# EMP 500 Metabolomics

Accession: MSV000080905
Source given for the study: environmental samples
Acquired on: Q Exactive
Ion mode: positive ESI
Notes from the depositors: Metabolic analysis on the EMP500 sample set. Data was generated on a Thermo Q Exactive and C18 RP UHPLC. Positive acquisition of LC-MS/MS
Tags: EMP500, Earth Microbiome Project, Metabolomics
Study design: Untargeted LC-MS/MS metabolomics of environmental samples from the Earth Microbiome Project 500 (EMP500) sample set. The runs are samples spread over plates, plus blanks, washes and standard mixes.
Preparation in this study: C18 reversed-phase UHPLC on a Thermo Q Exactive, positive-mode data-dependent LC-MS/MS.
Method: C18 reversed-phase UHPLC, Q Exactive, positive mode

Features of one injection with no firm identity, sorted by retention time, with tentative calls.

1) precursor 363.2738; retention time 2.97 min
strong (>30%): 291.2312 [C19H31O2+ (loss of H8O4)] 57.0703 [C4H9+] 81.0700 [C6H9+] 257.0441 133.1011 [C10H13+] 107.0855 [C8H11+] 95.0855 [C7H11+] 245.2261 [C18H29+] 309.2415 [C19H33O3+ (loss of 3 H2O)] 67.0545 [C5H7+] 127.1117 [C8H15O+] 109.1011 [C8H13+] 121.1011 [C9H13+] 119.0855 [C9H11+] 303.0491 105.0698 [C8H9+] 69.0701 [C5H9+] 141.1272 [C9H17O+] 93.0699 [C7H9+] 147.1167 [C11H15+] 83.0856 [C6H11+]
medium (5-30%): 231.0650 143.0702 [C7H11O3+] 91.0542 [C7H7+] 71.0858 [C5H11+] 79.0543 [C6H7+] 273.2208 [C19H29O+ (loss of H10O5)] 97.0647 [C6H9O+]
Interpretation: C19H39O6+; most likely C19H38O6 as [M+H]+. No structure assigned. This scan alone may not settle the call.

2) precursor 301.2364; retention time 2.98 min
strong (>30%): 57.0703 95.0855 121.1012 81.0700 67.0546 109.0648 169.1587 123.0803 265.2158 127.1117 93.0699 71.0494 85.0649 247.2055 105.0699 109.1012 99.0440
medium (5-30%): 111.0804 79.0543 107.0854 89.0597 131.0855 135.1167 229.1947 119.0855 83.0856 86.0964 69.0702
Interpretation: Losses from the precursor: 2 H2O to 265.2158, 3 H2O to 247.2055. Low-mass fragments fit 109.1012 C8H13+, 95.0855 C7H11+, 93.0699 C7H9+, 89.0597 C4H9O2+, 86.0964 C5H12N+, 85.0649 C5H9O+, 83.0856 C6H11+, 81.0700 C6H9+, 79.0543 C6H7+, 71.0494 C4H7O+, 69.0702 C5H9+, 67.0546 C5H7+, 57.0703 C4H9+.

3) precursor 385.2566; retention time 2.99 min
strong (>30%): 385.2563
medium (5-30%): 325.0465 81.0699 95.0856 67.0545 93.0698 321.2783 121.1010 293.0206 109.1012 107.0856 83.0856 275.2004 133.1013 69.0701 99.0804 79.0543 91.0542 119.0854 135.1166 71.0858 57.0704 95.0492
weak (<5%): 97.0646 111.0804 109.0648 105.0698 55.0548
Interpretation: Low-mass fragments fit 135.1166 C10H15+, 133.1013 C10H13+, 121.1010 C9H13+, 119.0854 C9H11+, 109.1012 C8H13+, 109.0648 C7H9O+, 107.0856 C8H11+, 105.0698 C8H9+, 99.0804 C6H11O+, 95.0856 C7H11+, 95.0492 C6H7O+, 93.0698 C7H9+, 91.0542 C7H7+, 83.0856 C6H11+, 81.0699 C6H9+, 79.0543 C6H7+, 71.0858 C5H11+, 69.0701 C5H9+, 67.0545 C5H7+, 57.0704 C4H9+, 55.0548 C4H7+.

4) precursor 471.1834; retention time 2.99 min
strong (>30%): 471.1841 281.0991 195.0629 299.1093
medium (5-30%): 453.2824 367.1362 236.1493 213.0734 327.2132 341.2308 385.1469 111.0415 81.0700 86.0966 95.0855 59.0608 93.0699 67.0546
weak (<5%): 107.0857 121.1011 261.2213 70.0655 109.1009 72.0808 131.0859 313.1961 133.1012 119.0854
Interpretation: Low-mass fragments fit 133.1012 C10H13+, 131.0859 C10H11+, 121.1011 C9H13+, 109.1009 C8H13+, 107.0857 C8H11+, 95.0855 C7H11+, 93.0699 C7H9+, 86.0966 C5H12N+, 81.0700 C6H9+, 72.0808 C4H10N+, 70.0655 C4H8N+, 67.0546 C5H7+, 59.0608 C2H7N2+.

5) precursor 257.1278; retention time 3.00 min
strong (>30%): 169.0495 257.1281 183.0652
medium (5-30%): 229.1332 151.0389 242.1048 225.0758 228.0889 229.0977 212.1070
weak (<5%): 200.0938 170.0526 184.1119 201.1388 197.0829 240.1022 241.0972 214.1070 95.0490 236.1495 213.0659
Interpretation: Composition C15H17N2O2+; not identified further. Some main peaks are unassigned, so the spectrum may be mixed.

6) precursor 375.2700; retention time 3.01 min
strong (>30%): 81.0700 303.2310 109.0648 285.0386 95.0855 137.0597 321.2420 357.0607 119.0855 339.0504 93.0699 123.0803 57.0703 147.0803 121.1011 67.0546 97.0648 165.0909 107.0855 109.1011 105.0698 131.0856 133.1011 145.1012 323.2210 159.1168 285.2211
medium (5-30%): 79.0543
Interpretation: Low-mass fragments fit 159.1168 C12H15+, 145.1012 C11H13+, 133.1011 C10H13+, 131.0856 C10H11+, 121.1011 C9H13+, 119.0855 C9H11+, 109.1011 C8H13+, 109.0648 C7H9O+, 107.0855 C8H11+, 105.0698 C8H9+, 97.0648 C6H9O+, 95.0855 C7H11+, 93.0699 C7H9+, 81.0700 C6H9+, 79.0543 C6H7+, 67.0546 C5H7+, 57.0703 C4H9+.

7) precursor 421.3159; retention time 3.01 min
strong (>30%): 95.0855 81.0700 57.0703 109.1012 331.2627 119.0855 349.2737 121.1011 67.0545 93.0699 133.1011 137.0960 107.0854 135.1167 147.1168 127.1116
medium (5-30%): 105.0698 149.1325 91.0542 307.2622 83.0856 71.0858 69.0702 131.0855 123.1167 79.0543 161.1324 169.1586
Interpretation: Formula candidates: C22H45O7+ (score 0.82, explains 100%). Top candidate: [M+H]+ of C22H44O7. If C22H45O7+: fragments: 349.2737 C22H37O3+, 331.2627 C22H35O2+, 307.2622 C20H35O2+, 169.1586 C11H21O+, 161.1324 C12H17+, 149.1325 C11H17+, 147.1168 C11H15+, 137.0960 C9H13O+, 135.1167 C10H15+, 133.1011 C10H13+, 131.0855 C10H11+, 127.1116 C8H15O+, 123.1167 C9H15+, 121.1011 C9H13+, 119.0855 C9H11+, 109.1012 C8H13+, 107.0854 C8H11+, 105.0698 C8H9+, 95.0855 C7H11+, 93.0699 C7H9+, 91.0542 C7H7+, 83.0856 C6H11+, 81.0700 C6H9+, 79.0543 C6H7+, 71.0858 C5H11+, 69.0702 C5H9+, 67.0545 C5H7+, 57.0703 C4H9+.

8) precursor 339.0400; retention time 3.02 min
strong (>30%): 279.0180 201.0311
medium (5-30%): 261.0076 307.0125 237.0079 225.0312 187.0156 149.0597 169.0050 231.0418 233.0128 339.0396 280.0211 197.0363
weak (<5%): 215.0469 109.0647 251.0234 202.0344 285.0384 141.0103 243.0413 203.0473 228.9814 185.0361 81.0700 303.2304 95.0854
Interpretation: Likely metal adduct ion.

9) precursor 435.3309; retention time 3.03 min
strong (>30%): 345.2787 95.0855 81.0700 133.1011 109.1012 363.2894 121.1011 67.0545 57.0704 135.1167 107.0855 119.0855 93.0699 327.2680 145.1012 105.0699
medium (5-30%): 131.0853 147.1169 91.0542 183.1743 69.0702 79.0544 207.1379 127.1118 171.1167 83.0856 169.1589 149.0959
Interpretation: Formula candidates: C23H47O7+ (score 0.68, explains 96%). Top candidate: [M+H]+ of C23H46O7. If C23H47O7+: peaks explained: 363.2894 C23H39O3+, 345.2787 C23H37O2+, 207.1379 C13H19O2+, 183.1743 C12H23O+, 171.1167 C13H15+, 169.1589 C11H21O+, 149.0959 C10H13O+, 147.1169 C11H15+, 145.1012 C11H13+, 135.1167 C10H15+, 133.1011 C10H13+, 131.0853 C10H11+, 127.1118 C8H15O+, 121.1011 C9H13+, 119.0855 C9H11+, 109.1012 C8H13+, 107.0855 C8H11+, 105.0699 C8H9+, 95.0855 C7H11+, 93.0699 C7H9+, 91.0542 C7H7+, 83.0856 C6H11+, 81.0700 C6H9+, 79.0544 C6H7+, 69.0702 C5H9+, 67.0545 C5H7+, 57.0704 C4H9+.

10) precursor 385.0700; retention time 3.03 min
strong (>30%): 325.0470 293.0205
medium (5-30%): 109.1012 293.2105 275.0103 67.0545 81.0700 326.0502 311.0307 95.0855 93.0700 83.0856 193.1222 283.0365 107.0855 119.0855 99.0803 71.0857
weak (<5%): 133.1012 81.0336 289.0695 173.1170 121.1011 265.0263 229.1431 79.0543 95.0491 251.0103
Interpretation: Low-mass fragments fit 119.0855 C9H11+, 109.1012 C8H13+, 107.0855 C8H11+, 95.0855 C7H11+, 93.0700 C7H9+, 83.0856 C6H11+, 81.0700 C6H9+, 71.0857 C5H11+, 67.0545 C5H7+.

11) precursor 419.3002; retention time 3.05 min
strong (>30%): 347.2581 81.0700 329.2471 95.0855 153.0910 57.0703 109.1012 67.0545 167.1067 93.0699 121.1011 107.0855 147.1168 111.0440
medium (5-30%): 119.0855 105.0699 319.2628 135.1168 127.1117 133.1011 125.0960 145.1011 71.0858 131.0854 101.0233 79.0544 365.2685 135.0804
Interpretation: Losses from the precursor: 3 H2O to 365.2685. Formula candidates: C22H43O7+ (score 0.82, explains 100%). Top candidate: [M+H]+ of C22H42O7. If C22H43O7+: fragments: 365.2685 C22H37O4+, 347.2581 C22H35O3+, 329.2471 C22H33O2+, 319.2628 C21H35O2+, 167.1067 C10H15O2+, 153.0910 C9H13O2+, 147.1168 C11H15+, 145.1011 C11H13+, 135.1168 C10H15+, 135.0804 C9H11O+, 133.1011 C10H13+, 131.0854 C10H11+, 127.1117 C8H15O+, 125.0960 C8H13O+, 121.1011 C9H13+, 119.0855 C9H11+, 111.0440 C6H7O2+, 109.1012 C8H13+, 107.0855 C8H11+, 105.0699 C8H9+, 101.0233 C4H5O3+, 95.0855 C7H11+, 93.0699 C7H9+, 81.0700 C6H9+, 79.0544 C6H7+, 71.0858 C5H11+, 67.0545 C5H7+, 57.0703 C4H9+.

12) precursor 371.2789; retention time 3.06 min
strong (>30%): 81.0700 [C6H9+] 353.2686 [C21H37O4+ (loss of H2O)] 95.0854 [C7H11+] 71.0858 [C5H11+] 99.0803 [C6H11O+] 67.0545 [C5H7+] 279.2311 [C18H31O2+ (loss of C3H8O3)] 109.1011 [C8H13+] 69.0701 [C5H9+] 97.1011 [C7H13+] 107.0855 [C8H11+] 125.0960 [C8H13O+] 93.0699 [C7H9+] 261.2209 [C18H29O+] 147.1167 [C11H15+]
medium (5-30%): 135.1167 [C10H15+] 121.1011 [C9H13+] 83.0856 [C6H11+] 123.1167 [C9H15+] 163.1480 [C12H19+] 79.0543 [C6H7+] 189.1121 [C9H17O4+] 243.2104 [C18H27+] 105.0698 [C8H9+] 137.1323 [C10H17+] 119.0854 [C9H11+] 55.0546 [C4H7+] 131.0854 [C10H11+]
Interpretation: C21H39O5+; most likely C21H38O5 as [M+H]+. No structure assigned.

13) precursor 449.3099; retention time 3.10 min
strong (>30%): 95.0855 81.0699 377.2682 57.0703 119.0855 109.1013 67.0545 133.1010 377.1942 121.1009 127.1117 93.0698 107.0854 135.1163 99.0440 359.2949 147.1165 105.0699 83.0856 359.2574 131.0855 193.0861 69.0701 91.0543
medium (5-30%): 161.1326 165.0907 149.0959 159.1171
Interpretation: Formula candidates: C23H45O8+ (score 0.65, explains 91%). Top candidate: [M+H]+ of C23H44O8. If C23H45O8+: peaks explained: 377.2682 C23H37O4+, 359.2574 C23H35O3+, 193.0861 C11H13O3+, 165.0907 C10H13O2+, 161.1326 C12H17+, 159.1171 C12H15+, 149.0959 C10H13O+, 147.1165 C11H15+, 135.1163 C10H15+, 133.1010 C10H13+, 131.0855 C10H11+, 127.1117 C8H15O+, 121.1009 C9H13+, 119.0855 C9H11+, 109.1013 C8H13+, 107.0854 C8H11+, 105.0699 C8H9+, 99.0440 C5H7O2+, 95.0855 C7H11+, 93.0698 C7H9+, 91.0543 C7H7+, 83.0856 C6H11+, 81.0699 C6H9+, 69.0701 C5H9+, 67.0545 C5H7+, 57.0703 C4H9+.

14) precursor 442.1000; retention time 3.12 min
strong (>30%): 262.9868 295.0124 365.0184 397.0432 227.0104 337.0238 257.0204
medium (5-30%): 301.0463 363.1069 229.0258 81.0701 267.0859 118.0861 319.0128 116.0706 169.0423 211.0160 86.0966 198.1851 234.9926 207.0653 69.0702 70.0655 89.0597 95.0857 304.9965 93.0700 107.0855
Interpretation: Losses from the precursor: C2H7N to 397.0432. Low-mass fragments fit 118.0861 C5H12NO2+, 116.0706 C5H10NO2+, 107.0855 C8H11+, 95.0857 C7H11+, 93.0700 C7H9+, 89.0597 C4H9O2+, 86.0966 C5H12N+, 81.0701 C6H9+, 70.0655 C4H8N+, 69.0702 C5H9+.

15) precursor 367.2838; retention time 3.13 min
strong (>30%): 99.0440 [C5H7O2+] 133.1011 [C10H13+] 81.0700 [C6H9+] 95.0855 [C7H11+] 275.1998 107.0855 [C8H11+] 93.0699 [C7H9+] 119.0855 [C9H11+]
medium (5-30%): 67.0545 [C5H7+] 121.1012 [C9H13+] 131.0855 [C10H11+] 109.1012 [C8H13+] 71.0858 [C5H11+] 95.0492 [C6H7O+] 307.0803 105.0698 [C8H9+] 57.0703 [C4H9+] 147.1168 [C11H15+] 135.1168 [C10H15+] 159.1169 [C12H15+] 79.0543 [C6H7+] 149.0960 [C10H13O+] 91.0542 [C7H7+] 169.1586 [C11H21O+] 71.0495 [C4H7O+] 151.1116 [C10H15O+] 145.1013 [C11H13+] 331.2621 [C22H35O2+ (loss of 2 H2O)]
Interpretation: Probably FA 22:3;O2, C22H38O4, as [M+H]+.

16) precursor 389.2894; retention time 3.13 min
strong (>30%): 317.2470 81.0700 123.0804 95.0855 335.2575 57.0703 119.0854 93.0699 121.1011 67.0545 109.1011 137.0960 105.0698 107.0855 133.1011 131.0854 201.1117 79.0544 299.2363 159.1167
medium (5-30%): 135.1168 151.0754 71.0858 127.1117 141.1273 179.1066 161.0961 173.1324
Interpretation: Losses from the precursor: 3 H2O to 335.2575. Formula candidates: C21H41O6+ (score 0.84, explains 100%). Top candidate: [M+H]+ of C21H40O6. If C21H41O6+: fragments: 335.2575 C21H35O3+, 317.2470 C21H33O2+, 299.2363 C21H31O+, 201.1117 C10H17O4+, 179.1066 C11H15O2+, 173.1324 C13H17+, 161.0961 C11H13O+, 159.1167 C12H15+, 151.0754 C9H11O2+, 141.1273 C9H17O+, 137.0960 C9H13O+, 135.1168 C10H15+, 133.1011 C10H13+, 131.0854 C10H11+, 127.1117 C8H15O+, 123.0804 C8H11O+, 121.1011 C9H13+, 119.0854 C9H11+, 109.1011 C8H13+, 107.0855 C8H11+, 105.0698 C8H9+, 95.0855 C7H11+, 93.0699 C7H9+, 81.0700 C6H9+, 79.0544 C6H7+, 71.0858 C5H11+, 67.0545 C5H7+, 57.0703 C4H9+.

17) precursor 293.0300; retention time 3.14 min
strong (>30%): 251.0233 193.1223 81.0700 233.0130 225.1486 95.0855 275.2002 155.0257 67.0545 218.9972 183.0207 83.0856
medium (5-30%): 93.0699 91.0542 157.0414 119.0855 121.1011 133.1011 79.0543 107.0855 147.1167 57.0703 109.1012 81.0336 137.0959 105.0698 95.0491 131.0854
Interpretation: Low-mass fragments fit 91.0542 C7H7+, 83.0856 C6H11+, 81.0700 C6H9+, 81.0336 C5H5O+, 79.0543 C6H7+, 67.0545 C5H7+, 57.0703 C4H9+.

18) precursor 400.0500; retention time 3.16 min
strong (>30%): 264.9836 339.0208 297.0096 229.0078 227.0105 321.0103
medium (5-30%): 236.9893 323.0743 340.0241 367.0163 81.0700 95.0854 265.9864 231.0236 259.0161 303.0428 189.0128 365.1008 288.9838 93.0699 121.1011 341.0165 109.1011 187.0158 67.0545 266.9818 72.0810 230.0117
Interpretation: Low-mass fragments fit 121.1011 C9H13+, 109.1011 C8H13+, 95.0854 C7H11+, 93.0699 C7H9+, 81.0700 C6H9+, 72.0810 C4H10N+, 67.0545 C5H7+.

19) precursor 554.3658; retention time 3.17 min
strong (>30%): 467.2977 [C26H43O7+ (loss of C4H9NO)] 554.3671 [precursor]
medium (5-30%): 495.2923 357.1825 451.3027 468.3011 236.1491 [C10H22NO5+]
weak (<5%): 93.0697 187.1481 409.2574 145.1010 477.2816
Interpretation: Ion formula probably C30H52NO8+. This scan alone may not settle the call.
